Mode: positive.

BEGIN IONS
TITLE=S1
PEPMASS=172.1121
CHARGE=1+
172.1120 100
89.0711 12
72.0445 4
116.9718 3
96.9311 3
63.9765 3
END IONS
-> Ion formula probably C12H14N+. This scan alone may not settle the call. RT = 661 s

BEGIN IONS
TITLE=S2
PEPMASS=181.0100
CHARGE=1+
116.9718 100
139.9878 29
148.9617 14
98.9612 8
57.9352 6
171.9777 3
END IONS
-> Likely inorganic or metal-containing ion. RT = 667 s

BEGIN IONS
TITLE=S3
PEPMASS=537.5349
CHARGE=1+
282.2785 100 C18H36NO+
281.2946 28 C18H37N2+
299.3050 18 C18H39N2O+
283.2823 11
537.5356 3 precursor
END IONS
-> Tentatively N-[2-(hexadecanoylamino)ethyl]hexadecanamide, CCCCCCCCCCCCCCCC(=O)NCCNC(=O)CCCCCCCCCCCCCCC or a related isomer (C34H68N2O2, [M+H]+). Class: Fatty Acyls. RT = 679 s.
Ranked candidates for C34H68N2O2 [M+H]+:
- N-[2-(hexadecanoylamino)ethyl]hexadecanamide, CCCCCCCCCCCCCCCC(=O)NCCNC(=O)CCCCCCCCCCCCCCC: 0.68
- something else: 0.32

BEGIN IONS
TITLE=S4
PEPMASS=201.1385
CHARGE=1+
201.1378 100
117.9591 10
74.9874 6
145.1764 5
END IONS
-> Ion formula probably C13H17N2+. This scan alone may not settle the call. RT = 681 s

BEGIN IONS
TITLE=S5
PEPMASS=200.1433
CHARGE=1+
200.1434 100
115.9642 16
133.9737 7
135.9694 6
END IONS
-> Likely inorganic or metal-containing ion. This scan alone may not settle the call. RT = 685 s

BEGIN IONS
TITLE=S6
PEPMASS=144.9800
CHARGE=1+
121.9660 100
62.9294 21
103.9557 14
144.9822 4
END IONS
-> Likely inorganic or metal-containing ion. This scan alone may not settle the call. RT = 686 s

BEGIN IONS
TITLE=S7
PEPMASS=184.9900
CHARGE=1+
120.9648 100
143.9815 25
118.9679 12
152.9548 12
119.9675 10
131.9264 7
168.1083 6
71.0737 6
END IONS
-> Likely inorganic or metal-containing ion. RT = 693 s

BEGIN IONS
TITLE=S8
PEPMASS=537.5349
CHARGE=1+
282.2781 100 C18H36NO+
281.2940 21 C18H37N2+
299.3038 18
283.2825 8
411.8578 3
197.9394 2
107.9173 2
367.9953 2
123.0533 2
207.0667 2
END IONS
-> C34H69N2O2+; most likely C34H68N2O2 as [M+H]+. No structure assigned. This scan alone may not settle the call. RT = 700 s.
Ranked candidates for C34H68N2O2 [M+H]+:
- N-[2-(hexadecanoylamino)ethyl]hexadecanamide, CCCCCCCCCCCCCCCC(=O)NCCNC(=O)CCCCCCCCCCCCCCC: 0.30
- 2-hexyl-N-[2-(2-hexyldecanoylamino)ethyl]decanamide, CCCCCCCCC(CCCCCC)C(=O)NCCNC(=O)C(CCCCCC)CCCCCCCC: 0.16
- 2-pentyl-N-[2-(2-pentylundecanoylamino)ethyl]undecanamide, CCCCCCCCCC(CCCCC)C(=O)NCCNC(=O)C(CCCCC)CCCCCCCCC: 0.04
- something else: 0.50

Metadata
Acquired on: Q Exactive
This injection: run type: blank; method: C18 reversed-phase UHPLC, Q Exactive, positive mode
Dataset: SEED - Rat Cecum
